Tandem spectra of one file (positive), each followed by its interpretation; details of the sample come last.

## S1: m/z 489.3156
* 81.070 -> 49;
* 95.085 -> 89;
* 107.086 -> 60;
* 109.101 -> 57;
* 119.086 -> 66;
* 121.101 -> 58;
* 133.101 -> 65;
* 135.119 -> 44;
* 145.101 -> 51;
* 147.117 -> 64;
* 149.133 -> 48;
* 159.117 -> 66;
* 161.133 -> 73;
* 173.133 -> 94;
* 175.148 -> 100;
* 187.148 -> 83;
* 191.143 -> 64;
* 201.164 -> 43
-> By mass alone: 173.133 C13H17+, 161.133 C12H17+, 159.117 C12H15+, 149.133 C11H17+, 147.117 C11H15+, 145.101 C11H13+, 133.101 C10H13+, 119.086 C9H11+, 109.101 C8H13+, 107.086 C8H11+, 95.085 C7H11+, 81.070 C6H9+. Tentative formulas, best first: C24H45N2O8+ (score 0.11, explains 96%). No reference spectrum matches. RT = 268 s

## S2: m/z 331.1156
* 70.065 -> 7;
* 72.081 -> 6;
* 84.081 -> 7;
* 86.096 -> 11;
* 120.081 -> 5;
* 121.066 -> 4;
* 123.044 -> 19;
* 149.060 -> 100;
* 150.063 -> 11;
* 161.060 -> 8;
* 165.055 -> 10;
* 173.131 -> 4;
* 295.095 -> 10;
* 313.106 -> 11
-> Precursor loses H2O to 313.106. By mass alone: 86.096 C5H12N+, 84.081 C5H10N+, 72.081 C4H10N+, 70.065 C4H8N+. No formula scored well. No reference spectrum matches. RT = 157 s

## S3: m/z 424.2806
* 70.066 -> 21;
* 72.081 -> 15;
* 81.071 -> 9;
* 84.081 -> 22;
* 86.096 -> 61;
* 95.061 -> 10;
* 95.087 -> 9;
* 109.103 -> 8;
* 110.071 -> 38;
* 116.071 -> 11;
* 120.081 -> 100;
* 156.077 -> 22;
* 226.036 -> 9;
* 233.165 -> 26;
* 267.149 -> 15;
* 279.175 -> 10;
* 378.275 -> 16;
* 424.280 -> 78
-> Precursor loses CH2O2 to 378.275. Tentative formulas, best first: C22H38N3O5+ (score 0.62, explains 100%). Top candidate: [M+H]+ of C22H37N3O5. If C22H38N3O5+: fragment formulas: 378.275 C21H36N3O3+, 279.175 C20H23O+, 233.165 C14H21N2O+, 156.077 C6H10N3O2+, 120.081 C8H10N+, 116.071 C5H10NO2+, 110.071 C5H8N3+, 109.103 C8H13+, 95.087 C7H11+, 95.061 C5H7N2+, 86.096 C5H12N+, 84.081 C5H10N+, 81.071 C6H9+, 72.081 C4H10N+, 70.066 C4H8N+. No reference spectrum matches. RT = 190 s

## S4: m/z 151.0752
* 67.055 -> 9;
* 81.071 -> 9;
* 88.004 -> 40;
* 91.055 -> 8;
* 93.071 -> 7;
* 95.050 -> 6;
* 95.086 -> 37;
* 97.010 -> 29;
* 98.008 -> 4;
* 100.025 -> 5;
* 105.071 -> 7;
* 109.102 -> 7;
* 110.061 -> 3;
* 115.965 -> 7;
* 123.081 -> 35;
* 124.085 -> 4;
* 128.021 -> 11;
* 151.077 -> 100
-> Precursor loses CO to 123.081, CH2O2 to 105.071, C2H4O2 to 91.055. By mass alone: 110.061 C6H8NO+, 105.071 C8H9+, 95.086 C7H11+, 93.071 C7H9+, 91.055 C7H7+, 81.071 C6H9+, 67.055 C5H7+. Commonly read as 91.055 (benzyl or tropylium), though other structures fit. No formula scored well. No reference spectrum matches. RT = 282 s

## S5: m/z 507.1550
* 70.065 -> 34 "C4H8N+";
* 72.081 -> 31 "C4H10N+";
* 84.045 -> 12 "C4H6NO+";
* 84.081 -> 20 "C5H10N+";
* 86.096 -> 100 "C5H12N+";
* 110.072 -> 16;
* 116.071 -> 13 "C5H10NO2+";
* 120.081 -> 31 "C8H10N+";
* 121.065 -> 87 "C8H9O+";
* 129.104 -> 12;
* 136.076 -> 14 "C8H10NO+";
* 142.086 -> 14 "C7H12NO2+";
* 159.059 -> 17 "C6H11N2OS+";
* 184.097 -> 16 "C9H14NO3+";
* 261.126 -> 65;
* 359.104 -> 12;
* 409.179 -> 94 "C20H29N2O5S+ (H3PO4 lost)";
* 410.183 -> 27
-> Ion C20H32N2O9PS+, likely [M+H]+ of C20H31N2O9PS; structure open. Confidence 0.85. RT = 165 s.
Structure candidates for C20H31N2O9PS [M+H]+, most likely first: 0.08 CC(C(=O)SCCNC(=O)CCNC(=O)C(O)C(C)(C)COP(=O)(O)O)c1ccc(O)cc1 (in silico); 0.03 CC(C)(COP(=O)(O)O)C(O)C(=O)NCCC(=O)NCCSC(=O)CCc1ccc(O)cc1 (in silico); 0.89 something else

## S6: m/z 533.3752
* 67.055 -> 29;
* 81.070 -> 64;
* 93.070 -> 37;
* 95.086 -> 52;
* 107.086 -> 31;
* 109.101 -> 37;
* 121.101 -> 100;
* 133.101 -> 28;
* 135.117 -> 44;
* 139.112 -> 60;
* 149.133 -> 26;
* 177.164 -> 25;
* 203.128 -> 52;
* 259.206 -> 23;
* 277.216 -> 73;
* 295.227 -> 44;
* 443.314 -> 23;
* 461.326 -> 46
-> By mass alone: 149.133 C11H17+, 135.117 C10H15+, 133.101 C10H13+, 109.101 C8H13+, 107.086 C8H11+, 95.086 C7H11+, 93.070 C7H9+, 81.070 C6H9+, 67.055 C5H7+. No formula scored well. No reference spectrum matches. RT = 282 s

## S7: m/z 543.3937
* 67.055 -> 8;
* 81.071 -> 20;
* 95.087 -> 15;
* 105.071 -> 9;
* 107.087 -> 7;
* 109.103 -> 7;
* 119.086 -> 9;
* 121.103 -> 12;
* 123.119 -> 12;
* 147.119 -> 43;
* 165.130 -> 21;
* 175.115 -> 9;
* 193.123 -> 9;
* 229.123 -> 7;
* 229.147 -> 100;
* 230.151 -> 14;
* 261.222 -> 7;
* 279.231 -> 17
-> Ion C30H55O8+, likely [M+H]+ of C30H54O8; structure open. Much of the strong signal is not assigned to this ion. RT = 291 s

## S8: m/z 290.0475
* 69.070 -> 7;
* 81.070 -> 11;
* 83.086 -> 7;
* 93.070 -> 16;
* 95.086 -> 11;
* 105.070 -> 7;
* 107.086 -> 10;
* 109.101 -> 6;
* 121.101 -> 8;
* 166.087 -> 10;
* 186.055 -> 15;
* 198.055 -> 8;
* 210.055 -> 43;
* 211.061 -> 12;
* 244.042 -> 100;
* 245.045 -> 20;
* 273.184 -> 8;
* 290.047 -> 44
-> Precursor loses CH2O2 to 244.042. Tentative formulas, best first: C14H12NO4S+ (score 0.69, explains 79%). Top candidate: [M+H]+ of C14H11NO4S. If C14H12NO4S+: peaks explained: 244.042 C13H10NO2S+, 210.055 C13H8NO2+, 198.055 C12H8NO2+, 186.055 C11H8NO2+, 105.070 C8H9+. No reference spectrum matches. RT = 234 s

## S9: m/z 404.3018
* 81.070 -> 42 "C6H9+";
* 86.060 -> 56 "C4H8NO+";
* 90.055 -> 39 "C3H8NO2+";
* 95.085 -> 36 "C7H11+";
* 102.055 -> 42 "C4H8NO2+";
* 107.086 -> 19 "C8H11+";
* 109.101 -> 33 "C8H13+";
* 121.101 -> 19;
* 132.066 -> 86 "C5H10NO3+";
* 136.062 -> 17 "C4H10NO4+";
* 137.046 -> 41;
* 310.273 -> 17 "C19H36NO2+ (C2H6O4 lost)";
* 322.273 -> 20 "C20H36NO2+ (CH6O4 lost)";
* 340.285 -> 26 "C20H38NO3+ (CH2O2 + H2O lost)";
* 358.295 -> 34 "C20H40NO4+ (CH2O2 lost)";
* 368.280 -> 23 "C21H38NO4+ (2 H2O lost)";
* 386.290 -> 37 "C21H40NO5+ (H2O lost)";
* 404.301 -> 100 "C21H42NO6+ (precursor)"
-> Best ion formula, uncertain: C21H42NO6+. This ion alone may not settle the call. Confidence 0.53. RT = 243 s

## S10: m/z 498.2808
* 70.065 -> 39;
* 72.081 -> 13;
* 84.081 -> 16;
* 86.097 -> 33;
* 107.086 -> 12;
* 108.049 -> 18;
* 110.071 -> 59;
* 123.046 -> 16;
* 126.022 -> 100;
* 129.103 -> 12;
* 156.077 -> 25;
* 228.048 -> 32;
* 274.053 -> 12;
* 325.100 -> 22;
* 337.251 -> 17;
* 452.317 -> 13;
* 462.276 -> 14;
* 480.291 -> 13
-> By mass alone: 107.086 C8H11+, 86.097 C5H12N+, 84.081 C5H10N+, 72.081 C4H10N+, 70.065 C4H8N+. Commonly read as 86.097 (leucine or isoleucine immonium), 84.081 (lysine or pipecolate immonium), 70.065 (proline immonium), though other structures fit. No formula scored well. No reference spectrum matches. RT = 203 s

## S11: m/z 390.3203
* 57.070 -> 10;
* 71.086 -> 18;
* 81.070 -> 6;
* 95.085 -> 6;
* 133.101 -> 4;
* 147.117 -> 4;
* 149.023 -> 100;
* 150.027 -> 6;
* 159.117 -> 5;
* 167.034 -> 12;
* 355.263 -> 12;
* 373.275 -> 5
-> Composition C21H44NO5+; not identified further. A better scan would help confirm this. RT = 271 s

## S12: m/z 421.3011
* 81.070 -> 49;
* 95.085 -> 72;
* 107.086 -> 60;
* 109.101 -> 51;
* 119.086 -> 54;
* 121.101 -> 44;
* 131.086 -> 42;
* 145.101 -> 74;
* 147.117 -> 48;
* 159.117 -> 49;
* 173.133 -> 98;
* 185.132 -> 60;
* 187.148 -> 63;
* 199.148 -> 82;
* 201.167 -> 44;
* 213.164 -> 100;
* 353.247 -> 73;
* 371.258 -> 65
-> By mass alone: 173.133 C13H17+, 159.117 C12H15+, 147.117 C11H15+, 145.101 C11H13+, 131.086 C10H11+, 119.086 C9H11+, 109.101 C8H13+, 107.086 C8H11+, 95.085 C7H11+, 81.070 C6H9+. No formula scored well. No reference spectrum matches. RT = 264 s

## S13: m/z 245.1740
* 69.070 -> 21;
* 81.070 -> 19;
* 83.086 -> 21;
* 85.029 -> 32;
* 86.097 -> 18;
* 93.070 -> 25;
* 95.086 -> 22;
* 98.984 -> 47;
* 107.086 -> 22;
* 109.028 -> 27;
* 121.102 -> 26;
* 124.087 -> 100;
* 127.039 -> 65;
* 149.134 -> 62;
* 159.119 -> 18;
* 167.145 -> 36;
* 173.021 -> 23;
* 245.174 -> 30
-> By mass alone: 95.086 C7H11+, 86.097 C5H12N+, 85.029 C4H5O2+, 83.086 C6H11+, 81.070 C6H9+, 69.070 C5H9+. Commonly read as 86.097 (leucine or isoleucine immonium), though other structures fit. No formula scored well. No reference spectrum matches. RT = 292 s

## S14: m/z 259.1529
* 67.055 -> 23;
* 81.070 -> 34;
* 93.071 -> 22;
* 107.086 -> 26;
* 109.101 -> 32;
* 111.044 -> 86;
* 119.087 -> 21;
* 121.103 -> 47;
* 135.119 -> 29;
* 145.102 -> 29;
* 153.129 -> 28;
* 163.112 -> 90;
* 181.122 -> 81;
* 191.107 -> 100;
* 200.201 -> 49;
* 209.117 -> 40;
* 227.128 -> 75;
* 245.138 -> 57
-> Precursor loses CH4O to 227.128. By mass alone: 145.102 C11H13+, 109.101 C8H13+, 107.086 C8H11+, 93.071 C7H9+, 81.070 C6H9+, 67.055 C5H7+. No formula scored well. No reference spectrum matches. RT = 222 s

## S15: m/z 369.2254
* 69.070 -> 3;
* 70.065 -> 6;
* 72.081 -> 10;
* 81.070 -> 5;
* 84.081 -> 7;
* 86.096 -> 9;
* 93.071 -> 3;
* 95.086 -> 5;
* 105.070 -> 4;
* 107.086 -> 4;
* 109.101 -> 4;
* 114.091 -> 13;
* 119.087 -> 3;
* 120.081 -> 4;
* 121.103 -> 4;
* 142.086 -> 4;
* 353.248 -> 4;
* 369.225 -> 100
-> By mass alone: 120.081 C8H10N+, 109.101 C8H13+, 107.086 C8H11+, 105.070 C8H9+, 95.086 C7H11+, 93.071 C7H9+, 86.096 C5H12N+, 84.081 C5H10N+, 81.070 C6H9+, 72.081 C4H10N+, 70.065 C4H8N+, 69.070 C5H9+. Commonly read as 120.081 (phenylalanine immonium), 86.096 (leucine or isoleucine immonium), 84.081 (lysine or pipecolate immonium), though other structures fit. No formula scored well. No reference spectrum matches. RT = 187 s

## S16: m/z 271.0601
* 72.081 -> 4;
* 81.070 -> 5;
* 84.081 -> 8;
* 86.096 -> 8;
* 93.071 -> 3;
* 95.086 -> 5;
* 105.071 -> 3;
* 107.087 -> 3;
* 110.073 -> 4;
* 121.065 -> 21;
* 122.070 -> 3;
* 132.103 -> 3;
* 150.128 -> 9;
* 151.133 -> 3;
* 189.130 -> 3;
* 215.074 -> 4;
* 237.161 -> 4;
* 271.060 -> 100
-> By mass alone: 132.103 C6H14NO2+, 93.071 C7H9+, 86.096 C5H12N+, 84.081 C5H10N+, 81.070 C6H9+, 72.081 C4H10N+. Commonly read as 86.096 (leucine or isoleucine immonium), 84.081 (lysine or pipecolate immonium), though other structures fit. No formula scored well. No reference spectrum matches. RT = 180 s

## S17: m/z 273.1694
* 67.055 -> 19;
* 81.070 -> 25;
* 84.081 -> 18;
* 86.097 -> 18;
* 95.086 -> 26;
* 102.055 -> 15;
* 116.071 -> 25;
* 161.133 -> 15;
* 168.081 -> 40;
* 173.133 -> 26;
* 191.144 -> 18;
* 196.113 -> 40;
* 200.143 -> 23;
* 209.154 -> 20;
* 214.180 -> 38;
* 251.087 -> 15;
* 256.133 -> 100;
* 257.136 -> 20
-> Precursor loses CH2O2 + H2O to 209.154. By mass alone: 161.133 C12H17+, 95.086 C7H11+, 86.097 C5H12N+, 84.081 C5H10N+, 81.070 C6H9+, 67.055 C5H7+. Commonly read as 86.097 (leucine or isoleucine immonium), 84.081 (lysine or pipecolate immonium), though other structures fit. Tentative formulas, best first: C15H21N4O+ (score 0.12, explains 85%). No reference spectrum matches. RT = 170 s

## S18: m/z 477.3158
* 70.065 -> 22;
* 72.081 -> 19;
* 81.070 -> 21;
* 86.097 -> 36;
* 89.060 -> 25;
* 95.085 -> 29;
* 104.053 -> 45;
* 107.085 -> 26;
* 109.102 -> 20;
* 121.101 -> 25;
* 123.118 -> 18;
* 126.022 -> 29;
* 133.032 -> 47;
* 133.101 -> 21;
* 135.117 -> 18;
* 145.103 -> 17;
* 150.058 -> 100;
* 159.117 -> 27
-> By mass alone: 159.117 C12H15+, 135.117 C10H15+, 133.101 C10H13+, 109.102 C8H13+, 107.085 C8H11+, 89.060 C4H9O2+, 86.097 C5H12N+, 81.070 C6H9+, 72.081 C4H10N+, 70.065 C4H8N+. Commonly read as 89.060 (polyethylene glycol unit), 86.097 (leucine or isoleucine immonium), 70.065 (proline immonium), though other structures fit. No formula scored well. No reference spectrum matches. RT = 209 s

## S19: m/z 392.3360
* 67.055 -> 23 "C5H7+";
* 71.086 -> 23 "C5H11+";
* 81.070 -> 43 "C6H9+";
* 95.085 -> 47 "C7H11+";
* 109.101 -> 28 "C8H13+";
* 113.096 -> 24 "C7H13O+";
* 115.087 -> 45;
* 133.101 -> 19 "C10H13+";
* 149.023 -> 100;
* 149.133 -> 22 "C11H17+";
* 150.027 -> 37;
* 261.225 -> 26;
* 279.231 -> 97 "C18H31O2+ (C3H15NO3 lost)";
* 280.234 -> 20;
* 293.247 -> 36 "C19H33O2+ (C2H13NO3 lost)";
* 311.257 -> 65 "C19H35O3+ (C2H11NO2 lost)";
* 353.200 -> 33;
* 356.267 -> 24
-> Ion C21H46NO5+, likely [M+NH4]+ of C21H42O5; structure open. Likely class: Fatty Acyls. Confidence 0.94. RT = 284 s.
Structure candidates for C21H42O5 [M+NH4]+, most likely first: 0.05 10,13,15-trimethoxyoctadecanoic acid, CCCC(CC(CCC(CCCCCCCCC(=O)O)OC)OC)OC; 0.04 9,12,15-trimethoxyoctadecanoic acid, CCCC(CCC(CCC(CCCCCCCC(=O)O)OC)OC)OC; 0.04 6,9,12-trimethoxyoctadecanoic acid, CCCCCCC(CCC(CCC(CCCCC(=O)O)OC)OC)OC; 0.04 9,13,15-trimethoxyoctadecanoic acid, CCCC(CC(CCCC(CCCCCCCC(=O)O)OC)OC)OC; 0.03 COC(=O)CCCCCCCC(OC)C(CCCCCCCCO)OC (in silico); 0.80 something else

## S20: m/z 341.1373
* 81.070 -> 6 "C6H9+";
* 95.085 -> 7 "C7H11+";
* 107.086 -> 4 "C8H11+";
* 109.101 -> 4 "C8H13+";
* 121.065 -> 5 "C8H9O+";
* 135.117 -> 5 "C10H15+";
* 147.044 -> 5 "C9H7O2+ (C11H14O3 lost)";
* 165.018 -> 68 "C8H5O4+ (C12H16O lost)";
* 166.022 -> 5;
* 183.029 -> 100 "C8H7O5+ (C12H14 lost)";
* 184.032 -> 8;
* 191.034 -> 6 "C10H7O4+ (C10H14O lost)";
* 285.075 -> 63 "C16H13O5+ (C4H8 lost)";
* 286.078 -> 12;
* 341.138 -> 34 "C20H21O5+ (precursor)"
-> Likely 6-Prenylnaringenin, CC(C)=CCc1c(O)cc2c(c1O)C(=O)CC(c1ccc(O)cc1)O2 or a close isomer (C20H20O5, [M+H]+). Likely class: Flavonoids. Confidence 0.88. RT = 286 s.
Structure candidates for C20H20O5 [M+H]+, most likely first: 0.30 8-Prenylnaringenin, CC(C)=CCc1c(O)cc(O)c2c1OC(c1ccc(O)cc1)CC2=O; 0.21 6-Prenylnaringenin, CC(C)=CCc1c(O)cc2c(c1O)C(=O)CC(c1ccc(O)cc1)O2; 0.49 something else

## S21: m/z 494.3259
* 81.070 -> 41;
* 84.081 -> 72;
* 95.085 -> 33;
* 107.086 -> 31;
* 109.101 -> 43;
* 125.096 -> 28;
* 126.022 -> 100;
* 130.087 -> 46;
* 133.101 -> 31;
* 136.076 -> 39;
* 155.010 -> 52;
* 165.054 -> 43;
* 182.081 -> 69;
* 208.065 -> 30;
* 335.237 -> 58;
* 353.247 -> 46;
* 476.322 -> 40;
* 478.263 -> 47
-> By mass alone: 133.101 C10H13+, 109.101 C8H13+, 107.086 C8H11+, 95.085 C7H11+, 84.081 C5H10N+, 81.070 C6H9+. Commonly read as 84.081 (lysine or pipecolate immonium), though other structures fit. Tentative formulas, best first: C24H49NO7P+ (score 0.16, explains 90%). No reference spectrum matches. RT = 228 s

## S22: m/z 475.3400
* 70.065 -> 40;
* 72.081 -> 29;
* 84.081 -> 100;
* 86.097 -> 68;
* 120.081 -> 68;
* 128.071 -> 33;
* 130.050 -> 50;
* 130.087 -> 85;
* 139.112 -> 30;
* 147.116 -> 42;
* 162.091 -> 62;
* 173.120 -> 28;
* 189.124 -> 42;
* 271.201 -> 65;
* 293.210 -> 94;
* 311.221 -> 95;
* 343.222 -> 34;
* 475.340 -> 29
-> By mass alone: 130.050 C5H8NO3+, 120.081 C8H10N+, 86.097 C5H12N+, 84.081 C5H10N+, 72.081 C4H10N+, 70.065 C4H8N+. Commonly read as 120.081 (phenylalanine immonium), 86.097 (leucine or isoleucine immonium), 84.081 (lysine or pipecolate immonium), though other structures fit. No formula scored well. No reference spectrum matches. RT = 185 s

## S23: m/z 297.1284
* 56.050 -> 12 "C3H6N+";
* 59.050 -> 10 "C3H7O+";
* 69.070 -> 9 "C5H9+";
* 70.065 -> 24 "C4H8N+";
* 72.081 -> 18 "C4H10N+";
* 84.081 -> 43 "C5H10N+";
* 86.096 -> 35 "C5H12N+";
* 104.053 -> 21 "C4H10NS+ (C10H11NO3 lost)";
* 107.050 -> 9 "C7H7O+ (C7H14N2O2S lost)";
* 110.073 -> 7;
* 116.071 -> 10 "C5H10NO2+ (C9H11NOS lost)";
* 120.081 -> 100 "C8H10N+ (C6H11NO3S lost)";
* 121.084 -> 11;
* 123.044 -> 15 "C7H7O2+ (C7H14N2OS lost)";
* 130.087 -> 10 "C6H12NO2+ (C8H9NOS lost)";
* 134.097 -> 20 "C9H12N+ (C5H9NO3S lost)";
* 150.058 -> 12 "C5H12NO2S+ (C9H9NO lost)";
* 257.089 -> 18
-> Best ion formula, uncertain: C14H21N2O3S+. Likely class: Carboxylic acids and derivatives. Confidence 0.53. RT = 150 s

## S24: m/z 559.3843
* 67.055 -> 14 "C5H7+";
* 81.070 -> 16 "C6H9+";
* 95.085 -> 14 "C7H11+";
* 109.101 -> 21 "C8H13+";
* 111.044 -> 34 "C6H7O2+";
* 121.101 -> 12;
* 135.117 -> 16 "C10H15+";
* 145.101 -> 12 "C11H13+";
* 147.117 -> 16 "C11H15+";
* 153.127 -> 19 "C10H17O+";
* 163.112 -> 47 "C11H15O+";
* 181.122 -> 57 "C11H17O2+";
* 191.107 -> 76 "C12H15O2+";
* 209.117 -> 31 "C12H17O3+";
* 227.128 -> 100 "C12H19O4+";
* 228.131 -> 16;
* 279.231 -> 34 "C18H31O2+";
* 297.242 -> 15 "C18H33O3+"
-> Ion C30H55O9+, likely [M+H]+ of C30H54O9; structure open. Confidence 0.77. RT = 296 s

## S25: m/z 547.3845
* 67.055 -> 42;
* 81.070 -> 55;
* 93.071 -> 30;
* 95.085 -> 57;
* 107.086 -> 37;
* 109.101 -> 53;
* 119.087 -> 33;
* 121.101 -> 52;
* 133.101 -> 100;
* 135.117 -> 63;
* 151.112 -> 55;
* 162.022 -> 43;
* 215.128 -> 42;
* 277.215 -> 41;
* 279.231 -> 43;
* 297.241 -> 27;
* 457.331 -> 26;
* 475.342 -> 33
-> By mass alone: 135.117 C10H15+, 133.101 C10H13+, 109.101 C8H13+, 107.086 C8H11+, 95.085 C7H11+, 93.071 C7H9+, 81.070 C6H9+, 67.055 C5H7+. Tentative formulas, best first: C29H55O9+ (score 0.45, explains 91%). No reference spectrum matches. RT = 293 s

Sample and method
Source: Mus musculus
Mass spectrometer: Q-Exactive
Preparation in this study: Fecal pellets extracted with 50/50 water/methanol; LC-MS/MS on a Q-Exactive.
Treatment: intermittent hypoxia (IHH)
Time: collection 1
Cage: 6
Dose: 6 weeks
Latitude and longitude as deposited: 32.84 N, 117.26 W
Material: feces
Setting: In chamber
Extract: 50/50 water/methanol
Medium: high-fat diet
Genotype: LDLR knockout
Project: Mouse Fecal Metabolites
Tags: Mouse, Fecal, Feces
MassIVE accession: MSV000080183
